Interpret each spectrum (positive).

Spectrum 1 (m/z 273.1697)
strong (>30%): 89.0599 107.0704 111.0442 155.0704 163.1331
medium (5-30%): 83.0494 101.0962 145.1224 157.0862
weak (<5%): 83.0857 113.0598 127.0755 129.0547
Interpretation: Main product ions: 163.1331 C8H19O3+, 155.0704 C8H11O3+, 89.0599 C4H9O2+. Best ion formula, uncertain: C14H25O5+. Estimated probability 0.83. RT = 451 s.
Candidates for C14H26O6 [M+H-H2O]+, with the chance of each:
6-[2-(2-butoxyethoxy)ethoxy]-6-oxohexanoic acid, CCCCOCCOCCOC(=O)CCCCC(=O)O, p=14%
not listed, p=86%

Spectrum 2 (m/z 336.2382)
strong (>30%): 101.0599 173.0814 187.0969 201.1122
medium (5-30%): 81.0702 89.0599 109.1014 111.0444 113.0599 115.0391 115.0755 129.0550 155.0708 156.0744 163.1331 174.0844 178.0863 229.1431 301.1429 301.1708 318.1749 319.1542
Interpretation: Best ion formula, uncertain: C16H34NO6+. The call may need more than this one scan. Estimated probability 0.56. RT = 452 s

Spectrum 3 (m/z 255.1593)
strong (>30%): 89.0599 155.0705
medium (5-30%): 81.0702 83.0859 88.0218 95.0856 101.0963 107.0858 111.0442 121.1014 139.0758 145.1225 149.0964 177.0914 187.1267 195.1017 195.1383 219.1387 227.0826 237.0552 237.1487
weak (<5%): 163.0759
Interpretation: Fragment formulas: 155.0705 C8H11O3+, 145.1225 C8H17O2+, 111.0442 C6H7O2+, 101.0963 C6H13O+. Best ion formula, uncertain: C14H23O4+. Estimated probability 0.82. RT = 452 s

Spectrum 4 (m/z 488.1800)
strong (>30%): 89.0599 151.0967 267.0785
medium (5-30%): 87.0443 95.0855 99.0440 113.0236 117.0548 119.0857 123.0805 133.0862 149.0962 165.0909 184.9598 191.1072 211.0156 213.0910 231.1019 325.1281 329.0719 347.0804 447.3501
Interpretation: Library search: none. Formula: undetermined. By mass alone: 151.0967 C6H15O4+, 149.0962 C10H13O+, 133.0862 C6H13O3+, 119.0857 C9H11+, 113.0236 C5H5O3+, 99.0440 C5H7O2+, 89.0599 C4H9O2+, 87.0443 C4H7O2+. RT = 454 s

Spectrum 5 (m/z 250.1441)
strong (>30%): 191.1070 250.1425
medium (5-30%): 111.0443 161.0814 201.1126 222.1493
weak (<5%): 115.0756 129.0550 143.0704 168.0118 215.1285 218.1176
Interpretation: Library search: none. Ranked ion formulas (unconfirmed): C14H20NO3+ (score 0.52, explains 68%). Top candidate: [M+H]+ of C14H19NO3. Under C14H20NO3+: assigned ions: 222.1493 C13H20NO2+, 191.1070 C12H15O2+, 143.0704 C7H11O3+, 111.0443 C6H7O2+. Losses from the precursor: CO to 222.1493. RT = 455 s

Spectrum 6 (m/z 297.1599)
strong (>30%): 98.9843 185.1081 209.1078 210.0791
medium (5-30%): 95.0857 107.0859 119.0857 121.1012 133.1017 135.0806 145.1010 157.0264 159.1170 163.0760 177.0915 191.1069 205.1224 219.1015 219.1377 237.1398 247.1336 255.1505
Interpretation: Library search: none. Formula: undetermined. Losses from the precursor: C2H2O to 255.1505, C2H4O2 to 237.1398. By mass alone: 159.1170 C12H15+, 145.1010 C11H13+, 135.0806 C9H11O+, 133.1017 C10H13+, 121.1012 C9H13+, 119.0857 C9H11+, 107.0859 C8H11+, 95.0857 C7H11+. RT = 457 s

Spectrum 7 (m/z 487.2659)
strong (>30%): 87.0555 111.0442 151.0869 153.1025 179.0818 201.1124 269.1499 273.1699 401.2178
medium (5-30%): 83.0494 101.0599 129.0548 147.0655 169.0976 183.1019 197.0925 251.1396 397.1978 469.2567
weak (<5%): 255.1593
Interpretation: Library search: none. Ranked ion formulas (unconfirmed): C23H39N2O9+ (score 0.87, explains 100%). Top candidate: [M+H]+ of C23H38N2O9. Under C23H39N2O9+: main product ions: 273.1699 C14H25O5+, 269.1499 C13H21N2O4+, 179.0818 C9H11N2O2+, 87.0555 C3H7N2O+. RT = 457 s

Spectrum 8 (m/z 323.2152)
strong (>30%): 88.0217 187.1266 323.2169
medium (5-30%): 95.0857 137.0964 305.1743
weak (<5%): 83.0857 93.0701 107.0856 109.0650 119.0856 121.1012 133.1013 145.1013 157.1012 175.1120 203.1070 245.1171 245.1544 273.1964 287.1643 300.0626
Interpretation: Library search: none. Ranked ion formulas (unconfirmed): C18H31N2OS+ (score 0.09, explains 81%). By mass alone: 137.0964 C9H13O+, 95.0857 C7H11+. RT = 460 s

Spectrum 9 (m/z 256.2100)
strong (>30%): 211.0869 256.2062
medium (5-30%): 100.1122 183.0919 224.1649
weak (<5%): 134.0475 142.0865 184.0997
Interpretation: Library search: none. Formula: undetermined. By mass alone: 100.1122 C6H14N+. RT = 461 s

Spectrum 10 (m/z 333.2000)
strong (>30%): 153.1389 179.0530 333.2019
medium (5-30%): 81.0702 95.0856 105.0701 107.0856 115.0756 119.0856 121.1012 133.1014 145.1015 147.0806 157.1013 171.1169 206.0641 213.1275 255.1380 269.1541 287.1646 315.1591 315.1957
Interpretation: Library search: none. Formula: undetermined. By mass alone: 171.1169 C13H15+, 157.1013 C12H13+, 153.1389 C9H17N2+, 145.1015 C11H13+, 115.0756 C6H11O2+, 107.0856 C8H11+, 95.0856 C7H11+, 81.0702 C6H9+. RT = 464 s

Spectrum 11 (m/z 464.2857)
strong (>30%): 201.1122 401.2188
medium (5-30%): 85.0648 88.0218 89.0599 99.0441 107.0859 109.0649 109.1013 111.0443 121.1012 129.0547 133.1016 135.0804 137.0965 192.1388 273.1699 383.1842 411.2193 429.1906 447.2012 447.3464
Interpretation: Best ion formula, uncertain: C22H42NO9+. The call may need more than this one scan. Estimated probability 0.52. RT = 466 s

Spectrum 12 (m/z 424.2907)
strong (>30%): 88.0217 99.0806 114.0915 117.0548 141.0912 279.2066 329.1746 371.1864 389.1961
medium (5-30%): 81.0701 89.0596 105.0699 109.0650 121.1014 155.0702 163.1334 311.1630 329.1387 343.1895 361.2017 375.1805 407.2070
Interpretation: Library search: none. Formula: undetermined. By mass alone: 155.0702 C8H11O3+, 141.0912 C8H13O2+, 117.0548 C5H9O3+, 114.0915 C6H12NO+, 109.0650 C7H9O+, 99.0806 C6H11O+, 89.0596 C4H9O2+, 81.0701 C6H9+. RT = 467 s

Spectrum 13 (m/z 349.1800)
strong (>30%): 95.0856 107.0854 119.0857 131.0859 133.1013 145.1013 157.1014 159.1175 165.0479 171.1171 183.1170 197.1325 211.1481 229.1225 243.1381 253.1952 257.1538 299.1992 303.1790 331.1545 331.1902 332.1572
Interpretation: Fragments: 243.1381 C16H19O2+, 145.1013 C11H13+. Best ion formula, uncertain: C23H25O3+. Estimated probability 0.55. RT = 468 s

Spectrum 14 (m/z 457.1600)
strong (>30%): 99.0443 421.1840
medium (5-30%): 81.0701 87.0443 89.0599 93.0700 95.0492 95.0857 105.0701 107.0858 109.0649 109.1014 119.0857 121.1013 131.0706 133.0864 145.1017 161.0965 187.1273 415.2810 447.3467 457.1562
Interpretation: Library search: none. Formula: undetermined. Losses from the precursor: HCl to 421.1840. By mass alone: 133.0864 C6H13O3+, 131.0706 C6H11O3+, 109.0649 C7H9O+, 107.0858 C8H11+, 99.0443 C5H7O2+, 89.0599 C4H9O2+, 87.0443 C4H7O2+, 81.0701 C6H9+. RT = 471 s

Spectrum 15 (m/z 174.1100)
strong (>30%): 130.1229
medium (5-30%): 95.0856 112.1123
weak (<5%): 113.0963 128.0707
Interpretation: Main product ions: 130.1229 C7H16NO+, 112.1123 C7H14N+, 95.0856 C7H11+. Likely formula C8H15NO3 ([M+H]+, ion C8H16NO3+). Estimated probability 0.89. RT = 471 s

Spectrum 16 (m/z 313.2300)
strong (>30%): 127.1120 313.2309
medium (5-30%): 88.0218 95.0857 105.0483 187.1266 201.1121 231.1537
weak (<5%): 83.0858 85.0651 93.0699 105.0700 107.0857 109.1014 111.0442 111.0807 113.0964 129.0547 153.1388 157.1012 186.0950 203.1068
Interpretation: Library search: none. Formula: undetermined. By mass alone: 153.1388 C9H17N2+, 127.1120 C8H15O+, 113.0964 C7H13O+, 111.0442 C6H7O2+, 109.1014 C8H13+, 95.0857 C7H11+, 85.0651 C5H9O+, 83.0858 C6H11+. RT = 477 s

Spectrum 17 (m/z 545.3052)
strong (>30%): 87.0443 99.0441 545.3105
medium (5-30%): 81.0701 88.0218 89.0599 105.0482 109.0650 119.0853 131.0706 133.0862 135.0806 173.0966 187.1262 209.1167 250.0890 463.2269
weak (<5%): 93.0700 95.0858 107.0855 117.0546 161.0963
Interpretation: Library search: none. Formula: undetermined. By mass alone: 135.0806 C9H11O+, 133.0862 C6H13O3+, 131.0706 C6H11O3+, 119.0853 C9H11+, 109.0650 C7H9O+, 99.0441 C5H7O2+, 89.0599 C4H9O2+, 87.0443 C4H7O2+. RT = 480 s

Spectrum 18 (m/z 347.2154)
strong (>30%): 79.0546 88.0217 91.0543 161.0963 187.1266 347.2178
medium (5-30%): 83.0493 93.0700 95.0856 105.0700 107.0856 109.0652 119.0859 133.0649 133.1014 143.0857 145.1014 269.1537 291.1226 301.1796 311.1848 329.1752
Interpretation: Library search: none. Ranked ion formulas (unconfirmed): C20H31N2OS+ (score 0.42, explains 84%). By mass alone: 145.1014 C11H13+, 143.0857 C11H11+, 133.1014 C10H13+, 119.0859 C9H11+, 105.0700 C8H9+, 91.0543 C7H7+, 83.0493 C5H7O+, 79.0546 C6H7+. RT = 480 s

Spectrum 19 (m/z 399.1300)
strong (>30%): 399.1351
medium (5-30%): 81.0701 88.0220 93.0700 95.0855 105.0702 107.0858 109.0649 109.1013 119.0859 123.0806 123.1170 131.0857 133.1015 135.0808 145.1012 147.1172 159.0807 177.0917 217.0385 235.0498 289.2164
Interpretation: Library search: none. Formula: undetermined. By mass alone: 145.1012 C11H13+, 133.1015 C10H13+, 123.0806 C8H11O+, 107.0858 C8H11+, 105.0702 C8H9+, 95.0855 C7H11+, 93.0700 C7H9+, 81.0701 C6H9+. RT = 489 s

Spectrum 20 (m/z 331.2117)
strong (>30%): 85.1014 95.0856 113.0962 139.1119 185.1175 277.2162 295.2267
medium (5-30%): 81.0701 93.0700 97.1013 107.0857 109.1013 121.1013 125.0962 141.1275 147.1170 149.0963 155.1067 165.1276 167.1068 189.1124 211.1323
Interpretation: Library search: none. Formula: undetermined. By mass alone: 165.1276 C11H17O+, 139.1119 C9H15O+, 125.0962 C8H13O+, 121.1013 C9H13+, 113.0962 C7H13O+, 95.0856 C7H11+, 85.1014 C6H13+, 81.0701 C6H9+. RT = 492 s

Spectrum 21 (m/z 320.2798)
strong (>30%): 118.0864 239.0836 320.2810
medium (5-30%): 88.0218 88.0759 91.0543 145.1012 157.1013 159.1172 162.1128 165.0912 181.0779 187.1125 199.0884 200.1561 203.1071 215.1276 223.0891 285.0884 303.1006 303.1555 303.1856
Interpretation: Composition C17H38NO4+; not identified further. A better scan would help confirm this. RT = 493 s

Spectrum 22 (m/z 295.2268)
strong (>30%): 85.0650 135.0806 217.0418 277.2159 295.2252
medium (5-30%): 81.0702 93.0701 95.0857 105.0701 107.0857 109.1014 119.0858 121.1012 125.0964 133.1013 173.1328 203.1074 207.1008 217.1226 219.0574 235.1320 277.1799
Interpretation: Main product ions: 277.2159 C18H29O2+, 135.0806 C9H11O+, 107.0857 C8H11+, 85.0650 C5H9O+. Composition C18H31O3+; not identified further. Estimated probability 0.97. RT = 494 s

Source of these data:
Source given for the study: environmental samples
Mass spectrometer: Q Exactive
Study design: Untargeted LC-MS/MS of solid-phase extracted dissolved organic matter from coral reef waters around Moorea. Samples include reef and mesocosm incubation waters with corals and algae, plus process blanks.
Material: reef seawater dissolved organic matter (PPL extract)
Setting: coral reef, Moorea
Extract: solid-phase extraction (PPL)
Data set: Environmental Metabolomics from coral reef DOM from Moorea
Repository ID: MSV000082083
